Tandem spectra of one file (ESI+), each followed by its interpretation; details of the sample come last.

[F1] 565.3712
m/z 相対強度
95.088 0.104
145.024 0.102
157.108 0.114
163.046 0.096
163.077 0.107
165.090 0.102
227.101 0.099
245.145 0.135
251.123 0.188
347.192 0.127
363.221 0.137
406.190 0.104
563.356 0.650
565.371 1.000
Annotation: Low-mass fragments fit 157.108 C6H13N4O+. It comes off at 4.7 min.

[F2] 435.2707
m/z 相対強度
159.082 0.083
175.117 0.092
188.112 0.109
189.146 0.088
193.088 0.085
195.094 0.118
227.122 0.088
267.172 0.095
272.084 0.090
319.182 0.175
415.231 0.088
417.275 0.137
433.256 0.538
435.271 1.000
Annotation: Not annotated. It comes off at 4.8 min.

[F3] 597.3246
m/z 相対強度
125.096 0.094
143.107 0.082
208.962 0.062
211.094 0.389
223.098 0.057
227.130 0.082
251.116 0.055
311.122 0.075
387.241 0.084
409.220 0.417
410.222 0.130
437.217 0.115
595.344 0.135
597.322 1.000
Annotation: Best ion formula, uncertain: C29H50NaO11+. It comes off at 5.2 min.
Peaks: 597.322 C29H50NaO11+ precursor | 437.217 C21H34NaO8+ (loss of C8H16O3) | 223.098 C12H15O4+ | 211.094 C9H16NaO4+ | 143.107 C8H15O2+ | 125.096 C8H13O+

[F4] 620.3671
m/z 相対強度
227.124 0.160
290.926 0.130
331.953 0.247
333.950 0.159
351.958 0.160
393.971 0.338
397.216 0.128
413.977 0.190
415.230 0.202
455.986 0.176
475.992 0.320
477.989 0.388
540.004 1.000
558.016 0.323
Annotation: Ion formula C30H54NO12+; adduct and structure open. A better scan would help confirm this. Much of the strong signal is not assigned to this ion. It comes off at 5.3 min.

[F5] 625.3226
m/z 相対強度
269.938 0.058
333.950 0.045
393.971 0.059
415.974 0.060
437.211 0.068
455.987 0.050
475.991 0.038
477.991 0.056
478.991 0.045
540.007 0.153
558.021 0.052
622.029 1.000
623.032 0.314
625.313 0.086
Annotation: Best ion formula, uncertain: C30H50NaO12+. A better scan would help confirm this. Much of the strong signal is not assigned to this ion. It comes off at 5.3 min.

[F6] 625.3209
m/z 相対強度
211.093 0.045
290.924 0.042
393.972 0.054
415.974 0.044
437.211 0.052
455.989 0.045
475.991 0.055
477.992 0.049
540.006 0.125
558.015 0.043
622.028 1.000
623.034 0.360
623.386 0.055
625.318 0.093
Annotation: Best ion formula, uncertain: C30H50NaO12+. A better scan would help confirm this. Much of the strong signal is not assigned to this ion. It comes off at 5.3 min.

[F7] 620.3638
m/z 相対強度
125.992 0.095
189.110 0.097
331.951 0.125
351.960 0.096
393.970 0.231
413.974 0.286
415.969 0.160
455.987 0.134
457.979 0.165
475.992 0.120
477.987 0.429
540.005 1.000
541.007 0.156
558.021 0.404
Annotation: Ion formula C30H54NO12+; adduct and structure open. A better scan would help confirm this. Much of the strong signal is not assigned to this ion. It comes off at 5.3 min.

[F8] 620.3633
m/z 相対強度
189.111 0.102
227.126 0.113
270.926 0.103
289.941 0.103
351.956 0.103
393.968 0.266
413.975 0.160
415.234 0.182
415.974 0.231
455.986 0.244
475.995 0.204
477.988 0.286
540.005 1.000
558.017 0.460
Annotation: Ion formula C30H54NO12+; adduct and structure open. A better scan would help confirm this. Much of the strong signal is not assigned to this ion. It comes off at 5.3 min.

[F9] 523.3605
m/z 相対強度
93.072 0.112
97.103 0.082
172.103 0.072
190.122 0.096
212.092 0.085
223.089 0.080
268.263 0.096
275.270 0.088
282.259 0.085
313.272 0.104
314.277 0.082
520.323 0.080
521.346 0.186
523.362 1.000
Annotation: Best ion formula, uncertain: C28H52NaO7+. A better scan would help confirm this. It comes off at 7.7 min.

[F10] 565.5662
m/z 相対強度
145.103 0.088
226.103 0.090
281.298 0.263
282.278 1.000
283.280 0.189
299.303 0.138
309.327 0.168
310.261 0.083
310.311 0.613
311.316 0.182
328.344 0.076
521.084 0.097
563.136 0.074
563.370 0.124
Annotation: [M+H]+ of C36H72N2O2; probably N-[2-(hexadecanoylamino)ethyl]octadecanamide, CCCCCCCCCCCCCCCCCC(=O)NCCNC(=O)CCCCCCCCCCCCCCC or a near isomer. Likely class: Fatty Acyls. A better scan would help confirm this. Estimated probability 0.73. It comes off at 7.9 min.
Chance of each structure for C36H72N2O2 [M+H]+: N-[2-(hexadecanoylamino)ethyl]octadecanamide, CCCCCCCCCCCCCCCCCC(=O)NCCNC(=O)CCCCCCCCCCCCCCC 0.73 | something else 0.27
Peaks: 310.311 C20H40NO+ | 309.327 C20H41N2+ | 282.278 C18H36NO+

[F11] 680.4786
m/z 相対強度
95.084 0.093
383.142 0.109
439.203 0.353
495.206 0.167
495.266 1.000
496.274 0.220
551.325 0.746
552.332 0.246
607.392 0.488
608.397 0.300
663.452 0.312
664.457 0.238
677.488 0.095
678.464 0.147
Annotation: [M+NH4]+ of C42H63O4P, probably Tris(2,4-di-tert-butylphenyl)phosphate, CC(C)(C)c1ccc(OP(=O)(Oc2ccc(C(C)(C)C)cc2C(C)(C)C)Oc2ccc(C(C)(C)C)cc2C(C)(C)C)c(C(C)(C)C)c1. Estimated probability 0.82. It comes off at 8.2 min.
Chance of each structure for C42H63O4P [M+NH4]+: Tris(2,4-di-tert-butylphenyl)phosphate, CC(C)(C)c1ccc(OP(=O)(Oc2ccc(C(C)(C)C)cc2C(C)(C)C)Oc2ccc(C(C)(C)C)cc2C(C)(C)C)c(C(C)(C)C)c1 0.82 | something else 0.18
Peaks: 663.452 C42H64O4P+ (loss of NH3) | 608.397 C38H57O4P+• | 607.392 C38H56O4P+ (loss of C4H11N) | 551.325 C34H48O4P+ (loss of C8H19N) | 496.274 C30H41O4P+• | 495.266 C30H40O4P+ (loss of C12H27N) | 439.203 C26H32O4P+ | 383.142 C22H24O4P+

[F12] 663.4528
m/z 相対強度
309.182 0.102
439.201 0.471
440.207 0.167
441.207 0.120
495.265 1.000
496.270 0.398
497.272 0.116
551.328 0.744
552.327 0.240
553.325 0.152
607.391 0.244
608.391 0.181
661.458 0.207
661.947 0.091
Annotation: Ion formula C42H64O4P+; adduct and structure open. A better scan would help confirm this. It comes off at 8.4 min.

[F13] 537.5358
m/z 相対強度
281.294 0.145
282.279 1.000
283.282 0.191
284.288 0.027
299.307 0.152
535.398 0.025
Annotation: [M+H]+ of C34H68N2O2; a weak lead is N-[2-(hexadecanoylamino)ethyl]hexadecanamide, CCCCCCCCCCCCCCCC(=O)NCCNC(=O)CCCCCCCCCCCCCCC or something close to it. Estimated probability 0.67. It comes off at 8.7 min.
Chance of each structure for C34H68N2O2 [M+H]+: N-[2-(hexadecanoylamino)ethyl]hexadecanamide, CCCCCCCCCCCCCCCC(=O)NCCNC(=O)CCCCCCCCCCCCCCC 0.67 | something else 0.33
Peaks: 299.307 C18H39N2O+ | 282.279 C18H36NO+ | 281.294 C18H37N2+

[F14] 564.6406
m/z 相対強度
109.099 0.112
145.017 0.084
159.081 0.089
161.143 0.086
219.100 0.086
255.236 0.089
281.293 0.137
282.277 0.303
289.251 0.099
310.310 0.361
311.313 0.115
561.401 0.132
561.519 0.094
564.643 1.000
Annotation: Best ion formula, uncertain: C39H82N+. A better scan would help confirm this. It comes off at 8.9 min.

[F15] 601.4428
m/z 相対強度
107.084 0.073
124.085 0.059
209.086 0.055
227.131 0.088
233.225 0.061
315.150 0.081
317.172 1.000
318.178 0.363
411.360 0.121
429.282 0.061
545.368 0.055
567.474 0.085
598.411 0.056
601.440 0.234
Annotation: Best ion formula, uncertain: C37H61O6+. A better scan would help confirm this. It comes off at 9.0 min.

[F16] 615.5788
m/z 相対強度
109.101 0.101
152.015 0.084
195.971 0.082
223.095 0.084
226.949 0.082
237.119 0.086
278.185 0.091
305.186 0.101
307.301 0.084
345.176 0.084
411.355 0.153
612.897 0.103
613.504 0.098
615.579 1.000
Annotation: Best ion formula, uncertain: C38H76N2NaO2+. Another ion of the same compound would help confirm this. It comes off at 9.0 min.

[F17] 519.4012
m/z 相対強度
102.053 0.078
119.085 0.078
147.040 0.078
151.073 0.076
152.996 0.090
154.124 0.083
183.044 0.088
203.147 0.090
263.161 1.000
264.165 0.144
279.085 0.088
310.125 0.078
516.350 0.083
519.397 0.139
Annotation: Likely formula C30H56O5 ([M+Na]+, ion C30H56NaO5+). Likely class: Fatty Acyls. A better scan would help confirm this. Estimated probability 0.92. It comes off at 9.1 min.
Peaks: 519.397 C30H56NaO5+ precursor | 263.161 C14H24NaO3+ | 151.073 C7H12NaO2+ | 119.085 C9H11+

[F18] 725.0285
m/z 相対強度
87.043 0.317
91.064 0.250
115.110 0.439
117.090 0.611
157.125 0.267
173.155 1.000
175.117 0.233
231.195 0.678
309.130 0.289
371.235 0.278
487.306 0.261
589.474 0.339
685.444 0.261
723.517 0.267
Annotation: Low-mass fragments fit 173.155 C10H21O2+, 87.043 C4H7O2+. It comes off at 9.1 min.

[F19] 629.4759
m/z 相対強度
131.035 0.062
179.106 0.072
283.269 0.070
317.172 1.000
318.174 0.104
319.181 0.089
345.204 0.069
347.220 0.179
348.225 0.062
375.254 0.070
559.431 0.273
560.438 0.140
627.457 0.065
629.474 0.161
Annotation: [M+Na]+ of C37H66O6; a weak lead is CCCCCCCCCCCCCCC(O)C1CCC(C2CCC(C(O)CCCCCCCCC3=CC(C)OC3=O)O2)O1 or something close to it. Another ion of the same compound would help confirm this. Estimated probability 0.51. It comes off at 9.4 min.
Peaks: 629.474 C37H66NaO6+ precursor | 559.431 C33H60NaO5+ (loss of C4H6O) | 375.254 C23H35O4+ | 317.172 C17H26NaO4+ | 131.035 C5H7O4+

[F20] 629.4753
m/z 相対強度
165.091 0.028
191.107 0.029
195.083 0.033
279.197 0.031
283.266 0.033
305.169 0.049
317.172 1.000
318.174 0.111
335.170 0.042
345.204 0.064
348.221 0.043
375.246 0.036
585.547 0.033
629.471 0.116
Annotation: Best ion formula, uncertain: C37H66NaO6+. Another ion of the same compound would help confirm this. Estimated probability 0.53. It comes off at 9.5 min.
Peaks: 629.471 C37H66NaO6+ precursor | 317.172 C17H26NaO4+

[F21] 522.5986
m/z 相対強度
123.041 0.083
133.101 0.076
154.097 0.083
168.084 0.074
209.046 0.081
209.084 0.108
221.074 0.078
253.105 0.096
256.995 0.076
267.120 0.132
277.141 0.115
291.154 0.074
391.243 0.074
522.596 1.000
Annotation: Best ion formula, uncertain: C36H76N+. A better scan would help confirm this. It comes off at 9.7 min.

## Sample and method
Organism: Homo sapiens
Mass spectrometer: maXis
Study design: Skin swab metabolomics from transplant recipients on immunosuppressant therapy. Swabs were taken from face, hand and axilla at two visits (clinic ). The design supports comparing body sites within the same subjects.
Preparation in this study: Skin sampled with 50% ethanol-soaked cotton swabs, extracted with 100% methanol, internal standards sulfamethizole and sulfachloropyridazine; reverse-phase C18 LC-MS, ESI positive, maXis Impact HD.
Time: clinic visit
Clinical group: transplant recipients, chronic illness
Treatment: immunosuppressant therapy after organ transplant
Side: Left
Method: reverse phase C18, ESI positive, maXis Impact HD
Material: face skin swab
Extract: methanol 100%
Study: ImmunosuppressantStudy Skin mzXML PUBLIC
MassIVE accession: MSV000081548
